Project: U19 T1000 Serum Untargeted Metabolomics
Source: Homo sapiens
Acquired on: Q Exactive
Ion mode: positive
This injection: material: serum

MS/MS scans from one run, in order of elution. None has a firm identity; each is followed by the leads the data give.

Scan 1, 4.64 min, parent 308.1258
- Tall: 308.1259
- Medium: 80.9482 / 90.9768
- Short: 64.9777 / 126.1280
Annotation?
Composition C17H19NNaO3+; not identified further. Another ion of the same compound would help confirm this.

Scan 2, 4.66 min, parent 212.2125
- Tall: 72.0810 [C4H10N+ loss of C8H16N2] / 82.9451 / 96.0809 [C6H10N+ loss of C6H16N2] / 100.1122 [C6H14N+ loss of C6H12N2] / 126.1281 [C8H16N+ loss of C4H10N2] / 141.1391 [C8H17N2+ loss of C4H9N] / 167.1546 [C10H19N2+ loss of C2H7N] / 212.2124 [C12H26N3+ (precursor)]
- Medium: 69.0703 [C5H9+ loss of C7H17N3] / 70.0656 [C4H8N+ loss of C8H18N2] / 73.0399 / 81.0701 [C6H9+ loss of C6H17N3] / 83.0857 [C6H11+ loss of C6H15N3] / 88.0758 / 88.9527 / 91.8905 / 97.1012 [C7H13+ loss of C5H13N3] / 98.0966 [C6H12N+ loss of C6H14N2] / 123.1174 [C9H15+ loss of C3H11N3] / 124.1122 [C8H14N+ loss of C4H12N2] / 142.1230 / 142.1425 / 168.1577 / 169.1702 [C10H21N2+ loss of C2H5N]
- Short: 55.0549 [C4H7+ loss of C8H19N3] / 60.9990 / 82.0990 / 90.0185 / 91.8932 / 107.0857 [C8H11+ loss of C4H15N3] / 170.1541 / 189.9132 / 193.9006
Annotation?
C12H26N3+; most likely C12H25N3 as [M+H]+. No structure assigned. Estimated probability 0.87.

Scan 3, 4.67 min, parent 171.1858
- Tall: 100.1122 [C6H14N+ loss of C4H9N]
- Medium: 72.0811 [C4H10N+ loss of C6H13N] / 142.1468
- Short: 86.0966 [C5H12N+ loss of C5H11N] / 88.9527 / 101.1156 / 113.1075 [C6H13N2+ loss of C4H10] / 128.1437 [C8H18N+ loss of C2H5N] / 171.1859 [C10H23N2+ (precursor)]
Which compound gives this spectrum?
C10H23N2+; most likely C10H22N2 as [M+H]+. No structure assigned. Estimated probability 0.87.
Possible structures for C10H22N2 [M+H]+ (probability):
N,N,N',N'-tetraethylethene-1,2-diamine, CCN(C=CN(CC)CC)CC (0.17)
other (0.83)

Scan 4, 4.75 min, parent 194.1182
- Tall: 135.0444 [C8H7O2+ loss of C3H9N] / 194.1181 [C11H16NO2+ (precursor)]
- Medium: 58.0656 [C3H8N+ loss of C8H8O2] / 89.0598 / 130.0170 / 135.1173 [C10H15+ loss of CHNO2]
- Short: 53.0007 / 57.0704 [C4H9+ loss of C7H7NO2] / 60.0449 [C2H6NO+ loss of C9H10O] / 68.0104 / 83.9299 / 85.9454 / 112.0063 / 113.9405 / 113.9638 / 125.9646 / 126.9724 / 131.9512 / 136.0480 / 136.1204 / 139.0759 [C8H11O2+ loss of C3H5N] / 142.9676 / 147.9674 / 149.0598 [C9H9O2+ loss of C2H7N] / 149.9617 / 152.9472 / 153.0330 / 162.8680 / 172.9776
Identity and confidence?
Ion formula probably C11H16NO2+. Estimated probability 0.62.
Possible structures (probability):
(3-carboxyphenyl)methyl-trimethylazanium, C[N+](C)(C)Cc1cccc(C(=O)O)c1 as [M]+ (0.34)
(4-carboxyphenyl)methyl-trimethylazanium, C[N+](C)(C)Cc1ccc(C(=O)O)cc1 as [M]+ (0.12)
1,3-Benzodioxolylbutanamine, CCC(N)Cc1ccc2c(c1)OCO2 as [M+H]+ (0.05)
other (0.49)

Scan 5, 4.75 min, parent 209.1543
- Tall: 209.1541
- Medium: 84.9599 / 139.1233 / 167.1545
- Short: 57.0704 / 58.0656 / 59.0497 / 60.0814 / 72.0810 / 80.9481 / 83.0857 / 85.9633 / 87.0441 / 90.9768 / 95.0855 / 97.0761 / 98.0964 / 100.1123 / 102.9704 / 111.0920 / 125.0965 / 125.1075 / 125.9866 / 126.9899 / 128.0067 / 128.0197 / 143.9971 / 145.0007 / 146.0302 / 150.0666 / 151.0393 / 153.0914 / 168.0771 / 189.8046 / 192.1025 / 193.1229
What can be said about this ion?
Ion formula probably C13H21O2+. The call may need more than this one scan.

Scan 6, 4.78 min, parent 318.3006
- Tall: 318.3007 [C18H40NO3+ (precursor)]
- Medium: 270.2792 [C17H36NO+ loss of CH4O2]
- Short: 58.0656 [C3H8N+] / 71.0859 [C5H11+] / 74.0604 [C3H8NO+] / 80.9480 / 88.0758 [C4H10NO+] / 90.9768 / 91.8910 / 95.0855 [C7H11+] / 101.8664 / 104.8888 / 118.0864 [C5H12NO2+] / 122.0814 [C4H12NO3+ loss of C14H28] / 147.1707 / 163.0246 / 184.9127 / 207.1345 / 234.1294 / 241.1272 / 263.3021 / 271.2827 / 312.9508
Best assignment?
Ion formula probably C18H40NO3+. Estimated probability 0.83.
Possible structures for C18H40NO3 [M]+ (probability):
CCCCCCCCCCCCCC[N+](O)(CCO)CCO (in silico) (0.15)
CCCCCCCCCCCCCC[N+](CO)(CO)CCO (in silico) (0.05)
other (0.80)

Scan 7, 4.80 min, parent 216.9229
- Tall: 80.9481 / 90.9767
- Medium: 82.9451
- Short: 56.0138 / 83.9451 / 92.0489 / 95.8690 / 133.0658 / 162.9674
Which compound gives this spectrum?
Likely salt cluster ion: C2O2ClF3Na3+. Estimated probability 0.97.

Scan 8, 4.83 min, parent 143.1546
- Tall: 72.0811 [C4H10N+ loss of C4H9N] / 84.9599 / 100.1122 [C6H14N+ loss of C2H5N] / 114.1154 / 121.9664
- Medium: 103.9557 / 143.1546 [C8H19N2+ (precursor)]
- Short: 55.0547 / 56.9653 / 58.0656 / 62.9295 / 70.0129 / 79.0181 / 85.0762 [C4H9N2+ loss of C4H10] / 86.0966 / 88.0233 / 98.0966 [C6H12N+ loss of C2H7N] / 101.0711 / 101.1155 / 102.9705 / 113.1075 / 115.1188 / 116.9721
What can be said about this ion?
C8H19N2+; most likely C8H18N2 as [M+H]+. No structure assigned. Estimated probability 0.74.

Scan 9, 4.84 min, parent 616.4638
- Tall: 59.0497 [C3H7O+] / 89.0599 [C4H9O2+] / 101.0963 [C6H13O+] / 103.0755 [C5H11O2+] / 159.1382 [C9H19O2+]
- Medium: 55.0548 [C4H7+] / 57.0704 [C4H9+] / 83.0857 [C6H11+] / 87.0807 [C5H11O+] / 131.1071 [C7H15O2+] / 145.1227 [C8H17O2+] / 147.1019 [C7H15O3+] / 203.1647 [C11H23O3+]
- Short: 57.0342 / 73.0652 / 87.0442 [C4H7O2+] / 90.0633 / 91.8921 / 101.0599 [C5H9O2+] / 115.1120 [C7H15O+] / 129.0912 [C7H13O2+] / 133.0864 [C6H13O3+] / 160.1419 / 177.1124 / 186.0641 / 189.1498 / 193.8963 / 217.1799 [C12H25O3+] / 222.9601 / 250.8815 / 289.0676 / 422.9005 / 459.3531 / 475.0888 / 539.3954 / 570.9932
What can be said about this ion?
[M+NH4]+ of C30H62O11; a weak lead is CCCCCCCCCCOCCOCCOCCOCCOCCOCCOCCOCCOCCOCCO or something close to it. Estimated probability 0.51.

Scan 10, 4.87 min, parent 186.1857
- Tall: 70.0655 [C4H8N+ loss of C7H16O] / 72.0811 [C4H10N+ loss of C7H14O] / 98.0965 [C6H12N+ loss of C5H12O] / 100.1122 [C6H14N+ loss of C5H10O] / 114.0915 [C6H12NO+ loss of C5H12] / 115.1232 / 116.1073 [C6H14NO+ loss of C5H10] / 116.9519 / 118.9675 / 119.9754 / 141.1390 / 144.1387 [C8H18NO+ loss of C3H6] / 186.1854 [C11H24NO+ (precursor)]
- Medium: 73.0843 / 84.9599 / 117.9597 / 134.9625 / 142.1232 [C8H16NO+ loss of C3H8] / 143.1547 / 163.9652 / 169.1700
- Short: 52.8987 / 57.9122 / 98.9420 / 99.0995 / 104.9438 / 114.1153 / 145.9549 / 181.9761
Which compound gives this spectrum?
C11H24NO+; most likely C11H23NO as [M+H]+. No structure assigned. Estimated probability 0.88.
Possible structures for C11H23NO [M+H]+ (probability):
CCC(C)CNC(=O)C(C)C(C)C (in silico) (0.07)
2,3-dimethyl-N-(3-methylbutyl)butanamide, CC(C)CCNC(=O)C(C)C(C)C (0.04)
other (0.89)

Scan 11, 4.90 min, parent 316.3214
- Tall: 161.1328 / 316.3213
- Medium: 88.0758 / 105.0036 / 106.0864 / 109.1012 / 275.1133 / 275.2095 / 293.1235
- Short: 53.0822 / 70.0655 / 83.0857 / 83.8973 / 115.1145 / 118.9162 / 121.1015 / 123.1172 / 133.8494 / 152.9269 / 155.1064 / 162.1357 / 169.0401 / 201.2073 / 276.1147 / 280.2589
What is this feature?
Ion formula probably C19H42NO2+.

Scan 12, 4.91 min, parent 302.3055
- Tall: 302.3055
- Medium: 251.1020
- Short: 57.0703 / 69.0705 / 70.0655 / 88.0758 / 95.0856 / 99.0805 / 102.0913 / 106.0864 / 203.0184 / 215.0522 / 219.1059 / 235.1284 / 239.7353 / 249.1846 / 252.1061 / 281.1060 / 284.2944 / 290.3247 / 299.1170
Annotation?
Composition C18H40NO2+; not identified further.

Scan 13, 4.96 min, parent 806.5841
- Tall: 57.0704 [C4H9+] / 59.0497 [C3H7O+] / 89.0599 [C4H9O2+] / 159.1382 [C9H19O2+]
- Medium: 55.0548 [C4H7+] / 91.8915 / 101.0964 [C6H13O+] / 103.0755 [C5H11O2+] / 133.0863 [C6H13O3+] / 145.1226 [C8H17O2+]
- Short: 54.0033 / 75.0652 / 87.0806 [C5H11O+] / 97.1014 [C7H13+] / 173.0846 / 241.9065 / 353.0430 / 374.7527 / 397.7358 / 501.8727 / 540.1363 / 720.5420 / 796.2288
Identity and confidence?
C39H84NO15+; most likely C39H80O15 as [M+NH4]+. No structure assigned. Estimated probability 0.76.

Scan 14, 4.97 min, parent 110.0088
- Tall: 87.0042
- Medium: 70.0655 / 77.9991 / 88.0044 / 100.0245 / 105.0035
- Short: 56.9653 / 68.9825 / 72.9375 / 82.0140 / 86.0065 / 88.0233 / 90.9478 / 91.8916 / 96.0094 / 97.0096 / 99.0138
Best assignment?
Likely magnesium adduct ion: MgC3H4NO2+. Estimated probability 0.94.

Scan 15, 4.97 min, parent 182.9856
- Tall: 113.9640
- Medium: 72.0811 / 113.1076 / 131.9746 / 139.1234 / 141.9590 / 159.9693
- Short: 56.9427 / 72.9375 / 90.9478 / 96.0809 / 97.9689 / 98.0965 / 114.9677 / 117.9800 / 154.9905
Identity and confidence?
Likely inorganic or metal-containing ion. Estimated probability 0.80.
